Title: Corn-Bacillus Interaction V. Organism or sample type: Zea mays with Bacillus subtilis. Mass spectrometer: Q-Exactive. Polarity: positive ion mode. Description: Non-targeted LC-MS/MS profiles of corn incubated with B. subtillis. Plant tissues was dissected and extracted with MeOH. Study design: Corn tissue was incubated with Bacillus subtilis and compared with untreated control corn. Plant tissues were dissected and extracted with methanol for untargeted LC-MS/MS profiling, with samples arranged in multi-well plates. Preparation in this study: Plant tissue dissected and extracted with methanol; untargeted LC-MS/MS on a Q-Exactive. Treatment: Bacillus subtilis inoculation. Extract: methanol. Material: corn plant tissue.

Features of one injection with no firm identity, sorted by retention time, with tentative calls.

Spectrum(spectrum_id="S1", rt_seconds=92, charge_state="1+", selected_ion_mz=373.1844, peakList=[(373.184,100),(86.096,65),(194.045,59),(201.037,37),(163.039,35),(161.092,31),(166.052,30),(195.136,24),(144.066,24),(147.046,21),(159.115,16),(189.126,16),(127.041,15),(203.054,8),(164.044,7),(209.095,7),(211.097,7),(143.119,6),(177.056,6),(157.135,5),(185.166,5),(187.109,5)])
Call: By mass alone: 161.092 C6H13N2O3+, 144.066 C6H10NO3+, 86.096 C5H12N+. Often a marker: 86.096 (leucine or isoleucine immonium); isomers are possible. No formula scored well. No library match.

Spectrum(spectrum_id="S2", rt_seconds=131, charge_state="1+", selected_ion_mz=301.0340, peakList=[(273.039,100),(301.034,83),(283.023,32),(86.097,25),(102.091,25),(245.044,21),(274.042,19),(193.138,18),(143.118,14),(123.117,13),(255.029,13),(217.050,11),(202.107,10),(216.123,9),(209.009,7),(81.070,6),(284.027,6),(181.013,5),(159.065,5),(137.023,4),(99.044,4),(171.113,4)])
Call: Mass differences fit H2O to 283.023, CO to 273.039, CH2O2 to 255.029. By mass alone: 86.097 C5H12N+, 81.070 C6H9+. Often a marker: 86.097 (leucine or isoleucine immonium); isomers are possible. Tentative formulas, best first: C7H15N2O7P2+ 0.14. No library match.

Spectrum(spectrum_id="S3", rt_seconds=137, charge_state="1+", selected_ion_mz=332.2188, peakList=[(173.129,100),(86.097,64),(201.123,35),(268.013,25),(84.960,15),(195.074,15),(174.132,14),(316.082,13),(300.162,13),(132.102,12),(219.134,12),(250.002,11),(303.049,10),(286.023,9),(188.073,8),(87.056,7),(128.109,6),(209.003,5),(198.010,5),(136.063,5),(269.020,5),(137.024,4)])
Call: Likely formula C15H29N3O5 ([M+H]+, ion C15H30N3O5+).
Annotated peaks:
- m/z 86.097 C5H12N+
- m/z 87.056 C3H7N2O+
- m/z 132.102 C6H14NO2+
- m/z 173.129 C8H17N2O2+
- m/z 201.123 C9H17N2O3+
- m/z 219.134 C9H19N2O4+
Candidates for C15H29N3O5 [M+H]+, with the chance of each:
- Ser-Leu-Leu, CC(C)CC(NC(=O)C(CC(C)C)NC(=O)C(N)CO)C(=O)O 0.20
- Ser-Ile-Ile, CCC(C)C(NC(=O)C(NC(=O)C(N)CO)C(C)CC)C(=O)O 0.08
- Ser-Ile-Leu, CCC(C)C(NC(=O)C(N)CO)C(=O)NC(CC(C)C)C(=O)O 0.06
- Ser-Leu-Ile, CCC(C)C(NC(=O)C(CC(C)C)NC(=O)C(N)CO)C(=O)O 0.05
- Leu-Ser-Leu, CC(C)CC(N)C(=O)NC(CO)C(=O)NC(CC(C)C)C(=O)O 0.04
- other 0.57

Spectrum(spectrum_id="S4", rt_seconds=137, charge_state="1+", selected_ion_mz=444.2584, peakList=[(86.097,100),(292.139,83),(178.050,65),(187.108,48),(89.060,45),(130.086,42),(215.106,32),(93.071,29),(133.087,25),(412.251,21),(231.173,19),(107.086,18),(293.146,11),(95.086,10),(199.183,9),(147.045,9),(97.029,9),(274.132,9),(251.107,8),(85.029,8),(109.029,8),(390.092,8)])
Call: By mass alone: 109.029 C6H5O2+, 107.086 C8H11+, 97.029 C5H5O2+, 95.086 C7H11+, 93.071 C7H9+, 89.060 C4H9O2+, 86.097 C5H12N+, 85.029 C4H5O2+. Often a marker: 89.060 (polyethylene glycol unit), 86.097 (leucine or isoleucine immonium); isomers are possible. No formula scored well. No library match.

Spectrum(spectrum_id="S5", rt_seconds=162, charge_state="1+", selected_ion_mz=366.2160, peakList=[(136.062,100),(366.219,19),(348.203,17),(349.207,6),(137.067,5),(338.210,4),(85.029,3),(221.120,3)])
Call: Ion formula probably C17H28N5O4+.
Annotated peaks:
- m/z 136.062 C5H6N5+
- m/z 348.203 C17H26N5O3+ (loss of H2O)

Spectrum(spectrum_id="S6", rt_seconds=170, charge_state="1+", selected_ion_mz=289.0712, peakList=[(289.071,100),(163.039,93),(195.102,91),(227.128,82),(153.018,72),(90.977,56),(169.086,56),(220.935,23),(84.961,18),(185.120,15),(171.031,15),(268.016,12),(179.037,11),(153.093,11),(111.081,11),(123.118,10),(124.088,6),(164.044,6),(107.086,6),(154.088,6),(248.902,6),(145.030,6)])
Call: Likely formula C15H12O6 ([M+H]+, ion C15H13O6+).

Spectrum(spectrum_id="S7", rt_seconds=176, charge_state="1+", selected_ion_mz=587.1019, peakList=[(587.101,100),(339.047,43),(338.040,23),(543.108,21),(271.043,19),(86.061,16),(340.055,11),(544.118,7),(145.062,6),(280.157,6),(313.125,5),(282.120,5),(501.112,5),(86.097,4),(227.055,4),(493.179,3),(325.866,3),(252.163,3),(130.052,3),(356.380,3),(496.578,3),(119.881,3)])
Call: Likely formula C25H24O15 ([M+Na]+, ion C25H24NaO15+).
Annotated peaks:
- m/z 145.062 C8H10NaO+
- m/z 227.055 C10H11O6+
- m/z 271.043 C9H12NaO8+
- m/z 338.040 C16H11NaO7+•
- m/z 339.047 C16H12NaO7+
- m/z 340.055 C16H13NaO7+•
- m/z 543.108 C24H24NaO13+ (loss of CO2)
- m/z 587.101 C25H24NaO15+ (precursor)
Candidates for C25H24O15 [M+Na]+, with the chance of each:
- Isorhamnetin 3-(6''-malonylglucoside), COc1cc(-c2oc3cc(O)cc(O)c3c(=O)c2OC2OC(COC(=O)CC(=O)O)C(O)C(O)C2O)ccc1O 0.16
- COc1ccc(-c2oc3cc(O)cc(O)c3c(=O)c2OC2OC(COC(=O)CC(=O)O)C(O)C(O)C2O)c(O)c1 (in silico) 0.03
- other 0.81

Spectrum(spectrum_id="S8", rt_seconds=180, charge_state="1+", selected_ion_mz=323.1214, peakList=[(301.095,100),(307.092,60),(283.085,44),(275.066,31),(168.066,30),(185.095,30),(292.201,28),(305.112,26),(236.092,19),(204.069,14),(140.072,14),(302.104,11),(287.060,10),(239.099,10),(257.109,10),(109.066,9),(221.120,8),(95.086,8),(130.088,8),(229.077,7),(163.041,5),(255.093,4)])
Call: Mass differences fit H2O to 305.112. By mass alone: 95.086 C7H11+. No formula scored well. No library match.

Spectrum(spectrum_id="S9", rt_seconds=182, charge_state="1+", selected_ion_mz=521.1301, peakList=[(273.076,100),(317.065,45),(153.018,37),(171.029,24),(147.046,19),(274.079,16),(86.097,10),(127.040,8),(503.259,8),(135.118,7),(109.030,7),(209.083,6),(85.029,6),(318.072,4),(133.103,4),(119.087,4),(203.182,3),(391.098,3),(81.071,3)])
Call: [M+H]+ of C24H24O13; a weak lead is O=C(O)CC(=O)OCC1OC(Oc2cc(O)c3c(c2)OC(c2ccc(O)cc2)CC3=O)C(O)C(O)C1O or something close to it. Likely class: Flavonoids.
Annotated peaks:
- m/z 85.029 C4H5O2+
- m/z 153.018 C7H5O4+
- m/z 171.029 C7H7O5+
- m/z 273.076 C15H13O5+
- m/z 317.065 C16H13O7+
Candidates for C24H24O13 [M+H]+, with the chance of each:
- O=C(O)CC(=O)OCC1OC(Oc2cc(O)c3c(c2)OC(c2ccc(O)cc2)CC3=O)C(O)C(O)C1O 0.32
- other 0.68

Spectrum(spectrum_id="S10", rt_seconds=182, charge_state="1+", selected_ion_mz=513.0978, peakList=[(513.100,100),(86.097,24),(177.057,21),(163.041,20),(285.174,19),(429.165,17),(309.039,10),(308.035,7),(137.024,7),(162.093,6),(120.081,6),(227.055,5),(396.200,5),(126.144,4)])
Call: By mass alone: 120.081 C8H10N+, 86.097 C5H12N+. Often a marker: 120.081 (phenylalanine immonium), 86.097 (leucine or isoleucine immonium); isomers are possible. No formula scored well. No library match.

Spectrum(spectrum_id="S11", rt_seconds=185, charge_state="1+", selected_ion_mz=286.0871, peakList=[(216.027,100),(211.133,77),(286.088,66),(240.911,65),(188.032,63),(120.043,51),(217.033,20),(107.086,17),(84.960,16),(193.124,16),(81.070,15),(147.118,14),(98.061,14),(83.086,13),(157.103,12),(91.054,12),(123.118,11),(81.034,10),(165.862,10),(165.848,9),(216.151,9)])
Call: By mass alone: 107.086 C8H11+, 98.061 C5H8NO+, 91.054 C7H7+, 83.086 C6H11+, 81.070 C6H9+, 81.034 C5H5O+. No formula scored well. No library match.

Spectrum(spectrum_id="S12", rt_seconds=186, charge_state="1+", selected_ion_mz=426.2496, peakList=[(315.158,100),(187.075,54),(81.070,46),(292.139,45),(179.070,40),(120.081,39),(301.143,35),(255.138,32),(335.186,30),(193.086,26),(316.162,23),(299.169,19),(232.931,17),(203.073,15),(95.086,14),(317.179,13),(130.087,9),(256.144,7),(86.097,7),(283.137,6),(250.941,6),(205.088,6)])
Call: Mass differences fit C3H9NO2 to 335.186. By mass alone: 130.087 C6H12NO2+, 120.081 C8H10N+, 95.086 C7H11+, 86.097 C5H12N+, 81.070 C6H9+. Often a marker: 120.081 (phenylalanine immonium); isomers are possible. No formula scored well. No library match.

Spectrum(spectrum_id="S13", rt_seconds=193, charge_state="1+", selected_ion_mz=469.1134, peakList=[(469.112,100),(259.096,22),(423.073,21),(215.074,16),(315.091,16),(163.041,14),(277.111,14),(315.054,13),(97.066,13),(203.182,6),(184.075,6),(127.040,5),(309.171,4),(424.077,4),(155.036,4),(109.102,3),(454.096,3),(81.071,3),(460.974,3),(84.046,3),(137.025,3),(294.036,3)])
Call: Mass differences fit C2H6O to 423.073. By mass alone: 109.102 C8H13+, 97.066 C6H9O+, 81.071 C6H9+. No formula scored well. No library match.

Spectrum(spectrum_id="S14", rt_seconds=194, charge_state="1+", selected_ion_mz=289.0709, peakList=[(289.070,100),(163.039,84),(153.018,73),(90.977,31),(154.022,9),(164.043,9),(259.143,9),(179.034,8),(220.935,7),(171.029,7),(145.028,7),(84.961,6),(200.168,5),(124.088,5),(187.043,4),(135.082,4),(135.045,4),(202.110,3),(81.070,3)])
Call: Ion formula probably C15H13O6+. Possibly formed in the source.
Annotated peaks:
- m/z 145.028 C9H5O2+
- m/z 153.018 C7H5O4+
- m/z 163.039 C9H7O3+
- m/z 171.029 C7H7O5+
- m/z 179.034 C9H7O4+
- m/z 289.070 C15H13O6+ (precursor)

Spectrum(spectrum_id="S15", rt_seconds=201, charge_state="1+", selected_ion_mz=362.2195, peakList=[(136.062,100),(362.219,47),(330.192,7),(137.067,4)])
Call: No formula scored well. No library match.

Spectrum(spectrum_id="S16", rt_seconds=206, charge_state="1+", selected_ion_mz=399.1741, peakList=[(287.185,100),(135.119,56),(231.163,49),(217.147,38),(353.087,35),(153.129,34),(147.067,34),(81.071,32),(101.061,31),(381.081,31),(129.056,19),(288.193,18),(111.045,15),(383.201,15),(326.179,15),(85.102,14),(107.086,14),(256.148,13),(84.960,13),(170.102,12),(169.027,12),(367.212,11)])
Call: By mass alone: 107.086 C8H11+, 101.061 C5H9O2+, 85.102 C6H13+, 81.071 C6H9+. No formula scored well. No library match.

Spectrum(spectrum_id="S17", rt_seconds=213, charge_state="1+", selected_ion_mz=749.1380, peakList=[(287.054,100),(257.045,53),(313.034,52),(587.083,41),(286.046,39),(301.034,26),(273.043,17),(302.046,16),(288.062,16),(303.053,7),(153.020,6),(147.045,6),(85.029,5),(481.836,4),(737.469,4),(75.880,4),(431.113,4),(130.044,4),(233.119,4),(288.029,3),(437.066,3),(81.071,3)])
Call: Likely formula C36H28O18 ([M+H]+, ion C36H29O18+). Likely class: Flavonoids.
Annotated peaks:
- m/z 85.029 C4H5O2+
- m/z 257.045 C14H9O5+
- m/z 286.046 C15H10O6+•
- m/z 287.054 C15H11O6+
- m/z 288.062 C15H12O6+•
- m/z 301.034 C15H9O7+
- m/z 313.034 C16H9O7+
- m/z 587.083 C30H19O13+

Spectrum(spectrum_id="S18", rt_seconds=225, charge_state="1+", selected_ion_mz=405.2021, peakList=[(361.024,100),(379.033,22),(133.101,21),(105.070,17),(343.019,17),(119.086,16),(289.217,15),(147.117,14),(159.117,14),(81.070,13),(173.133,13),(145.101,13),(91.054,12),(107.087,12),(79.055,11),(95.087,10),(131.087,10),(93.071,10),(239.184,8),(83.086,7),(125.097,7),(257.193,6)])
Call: By mass alone: 173.133 C13H17+, 159.117 C12H15+, 147.117 C11H15+, 145.101 C11H13+, 133.101 C10H13+, 119.086 C9H11+, 107.087 C8H11+, 105.070 C8H9+, 95.087 C7H11+, 93.071 C7H9+, 91.054 C7H7+, 83.086 C6H11+, 81.070 C6H9+, 79.055 C6H7+. No formula scored well. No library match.

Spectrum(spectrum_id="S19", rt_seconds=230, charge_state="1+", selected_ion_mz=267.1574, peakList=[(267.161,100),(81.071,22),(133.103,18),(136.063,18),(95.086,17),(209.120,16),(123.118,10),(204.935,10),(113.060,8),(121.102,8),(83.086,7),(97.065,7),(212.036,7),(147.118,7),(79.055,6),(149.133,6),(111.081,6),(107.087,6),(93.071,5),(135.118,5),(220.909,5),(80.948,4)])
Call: Ion formula probably C15H23O4+. This spectrum alone may not be enough to confirm it.
Annotated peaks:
- m/z 79.055 C6H7+
- m/z 81.071 C6H9+
- m/z 83.086 C6H11+
- m/z 93.071 C7H9+
- m/z 95.086 C7H11+
- m/z 97.065 C6H9O+
- m/z 107.087 C8H11+
- m/z 111.081 C7H11O+
- m/z 113.060 C6H9O2+
- m/z 121.102 C9H13+
- m/z 123.118 C9H15+
- m/z 135.118 C10H15+
- m/z 149.133 C11H17+
- m/z 267.161 C15H23O4+ (precursor)

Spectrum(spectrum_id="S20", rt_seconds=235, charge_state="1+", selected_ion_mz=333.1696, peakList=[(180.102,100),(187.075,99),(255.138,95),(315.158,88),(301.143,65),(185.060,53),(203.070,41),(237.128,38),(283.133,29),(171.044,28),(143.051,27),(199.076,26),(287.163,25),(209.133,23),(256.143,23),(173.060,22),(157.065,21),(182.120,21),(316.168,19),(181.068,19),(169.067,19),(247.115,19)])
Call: Likely formula C19H24O5 ([M+H]+, ion C19H25O5+).
Annotated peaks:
- m/z 157.065 C11H9O+
- m/z 171.044 C11H7O2+
- m/z 173.060 C11H9O2+
- m/z 185.060 C12H9O2+
- m/z 187.075 C12H11O2+
- m/z 199.076 C13H11O2+
- m/z 203.070 C12H11O3+
- m/z 209.133 C16H17+
- m/z 237.128 C17H17O+ (loss of C2H8O4)
- m/z 255.138 C17H19O2+ (loss of C2H6O3)
- m/z 283.133 C18H19O3+ (loss of CH6O2)
- m/z 287.163 C18H23O3+ (loss of CH2O2)
- m/z 301.143 C18H21O4+ (loss of CH4O)
- m/z 315.158 C19H23O4+ (loss of H2O)
- m/z 316.168 C19H24O4+•

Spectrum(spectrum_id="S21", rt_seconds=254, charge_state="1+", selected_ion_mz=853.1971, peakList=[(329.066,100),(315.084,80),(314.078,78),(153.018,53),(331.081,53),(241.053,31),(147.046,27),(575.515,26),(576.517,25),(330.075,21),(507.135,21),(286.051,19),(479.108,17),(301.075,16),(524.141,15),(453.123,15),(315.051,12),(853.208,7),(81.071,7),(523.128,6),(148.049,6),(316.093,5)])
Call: By mass alone: 81.071 C6H9+. No formula scored well. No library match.

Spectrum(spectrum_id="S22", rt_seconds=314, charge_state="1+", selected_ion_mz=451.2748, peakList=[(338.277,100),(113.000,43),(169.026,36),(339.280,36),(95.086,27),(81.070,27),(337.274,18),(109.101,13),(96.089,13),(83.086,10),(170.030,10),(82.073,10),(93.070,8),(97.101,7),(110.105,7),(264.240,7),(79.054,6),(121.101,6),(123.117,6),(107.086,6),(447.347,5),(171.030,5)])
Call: By mass alone: 123.117 C9H15+, 121.101 C9H13+, 109.101 C8H13+, 107.086 C8H11+, 97.101 C7H13+, 95.086 C7H11+, 93.070 C7H9+, 83.086 C6H11+, 81.070 C6H9+, 79.054 C6H7+. No formula scored well. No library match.

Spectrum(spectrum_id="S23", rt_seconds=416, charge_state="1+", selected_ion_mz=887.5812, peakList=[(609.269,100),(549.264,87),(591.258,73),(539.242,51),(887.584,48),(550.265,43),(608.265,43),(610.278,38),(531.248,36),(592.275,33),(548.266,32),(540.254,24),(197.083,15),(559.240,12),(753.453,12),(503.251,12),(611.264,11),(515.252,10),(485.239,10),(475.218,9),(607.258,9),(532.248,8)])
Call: No formula scored well. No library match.
